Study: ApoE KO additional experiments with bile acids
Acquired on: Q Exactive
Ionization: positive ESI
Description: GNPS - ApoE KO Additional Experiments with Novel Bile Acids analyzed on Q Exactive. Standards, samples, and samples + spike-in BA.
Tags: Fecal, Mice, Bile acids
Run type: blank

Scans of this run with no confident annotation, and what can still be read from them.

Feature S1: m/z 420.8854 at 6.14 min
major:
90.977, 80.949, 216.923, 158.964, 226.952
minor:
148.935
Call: Likely inorganic or metal-containing ion. Estimated probability 0.80.

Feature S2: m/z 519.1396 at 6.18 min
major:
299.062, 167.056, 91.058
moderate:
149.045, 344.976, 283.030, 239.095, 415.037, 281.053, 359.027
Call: Likely siloxane background ion. Estimated probability 0.95.

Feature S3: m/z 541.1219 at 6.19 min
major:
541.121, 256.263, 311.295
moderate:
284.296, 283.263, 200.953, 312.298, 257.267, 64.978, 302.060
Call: No formula scored well. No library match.

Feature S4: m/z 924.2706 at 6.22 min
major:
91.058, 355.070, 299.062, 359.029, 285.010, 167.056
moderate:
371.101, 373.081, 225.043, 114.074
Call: Likely siloxane background ion. Estimated probability 0.95.

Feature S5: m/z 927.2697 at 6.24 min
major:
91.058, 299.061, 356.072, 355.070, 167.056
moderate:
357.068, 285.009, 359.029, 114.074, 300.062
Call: No formula scored well. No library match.

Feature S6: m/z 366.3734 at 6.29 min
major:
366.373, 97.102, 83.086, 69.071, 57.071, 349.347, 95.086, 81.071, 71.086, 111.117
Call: Likely formula C24H47NO ([M+H]+, ion C24H48NO+). Estimated probability 0.95.
Peak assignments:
- m/z 57.071 C4H9+
- m/z 69.071 C5H9+
- m/z 71.086 C5H11+
- m/z 81.071 C6H9+
- m/z 83.086 C6H11+
- m/z 95.086 C7H11+
- m/z 97.102 C7H13+
- m/z 111.117 C8H15+
- m/z 349.347 C24H45O+
- m/z 366.373 precursor

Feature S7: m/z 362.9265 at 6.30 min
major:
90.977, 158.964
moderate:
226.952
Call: Likely inorganic or metal-containing ion. Estimated probability 0.80.

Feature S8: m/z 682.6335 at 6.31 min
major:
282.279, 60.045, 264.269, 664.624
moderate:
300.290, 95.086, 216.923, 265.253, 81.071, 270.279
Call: A weak lead: Cer 42:1;O4, C42H83NO5, [M+H]+. Estimated probability 0.52.
Peak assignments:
- m/z 60.045 C2H6NO+
- m/z 81.071 C6H9+
- m/z 95.086 C7H11+
- m/z 264.269 C18H34N+
- m/z 265.253 C18H33O+
- m/z 270.279 C17H36NO+
- m/z 282.279 C18H36NO+
- m/z 300.290 C18H38NO2+
- m/z 664.624 C42H82NO4+

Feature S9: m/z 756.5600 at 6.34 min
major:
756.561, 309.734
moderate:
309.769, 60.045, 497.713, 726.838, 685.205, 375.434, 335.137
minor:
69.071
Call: Ion formula C40H79NNaO10+; adduct and structure open. Another ion of the same compound would help confirm this.

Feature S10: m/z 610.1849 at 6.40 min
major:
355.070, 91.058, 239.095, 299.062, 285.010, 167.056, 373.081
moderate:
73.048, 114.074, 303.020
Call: Likely siloxane background ion. Estimated probability 0.95.

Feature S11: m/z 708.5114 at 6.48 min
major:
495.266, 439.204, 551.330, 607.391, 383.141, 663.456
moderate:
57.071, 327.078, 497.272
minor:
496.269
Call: Mass differences fit C2H7N to 663.456. Low-mass fragments fit 57.071 C4H9+. No formula scored well. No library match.

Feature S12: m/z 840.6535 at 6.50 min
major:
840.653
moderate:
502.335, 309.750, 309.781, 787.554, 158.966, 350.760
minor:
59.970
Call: Ion formula C46H91NNaO10+; adduct and structure open. Another ion of the same compound would help confirm this.

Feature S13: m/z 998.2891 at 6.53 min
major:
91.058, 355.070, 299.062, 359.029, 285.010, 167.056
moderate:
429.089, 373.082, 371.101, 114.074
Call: Likely siloxane background ion. Estimated probability 0.95.

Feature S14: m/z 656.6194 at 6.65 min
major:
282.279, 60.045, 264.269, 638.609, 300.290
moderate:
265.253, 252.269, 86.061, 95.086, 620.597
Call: A weak lead: Cer 40:0;O4, C40H81NO5, [M+H]+. Estimated probability 0.57.
Peak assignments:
- m/z 60.045 C2H6NO+
- m/z 86.061 C4H8NO+
- m/z 95.086 C7H11+
- m/z 252.269 C17H34N+
- m/z 264.269 C18H34N+
- m/z 265.253 C18H33O+
- m/z 282.279 C18H36NO+
- m/z 300.290 C18H38NO2+
- m/z 620.597 C40H78NO3+
- m/z 638.609 C40H80NO4+

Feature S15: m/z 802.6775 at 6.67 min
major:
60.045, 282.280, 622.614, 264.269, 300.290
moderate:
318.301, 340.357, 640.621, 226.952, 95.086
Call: Likely formula C46H91NO9 ([M+H]+, ion C46H92NO9+). Estimated probability 0.84.
Peak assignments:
- m/z 60.045 C2H6NO+
- m/z 95.086 C7H11+
- m/z 264.269 C18H34N+
- m/z 282.280 C18H36NO+
- m/z 300.290 C18H38NO2+
- m/z 318.301 C18H40NO3+
- m/z 340.357 C22H46NO+
- m/z 622.614 C40H80NO3+
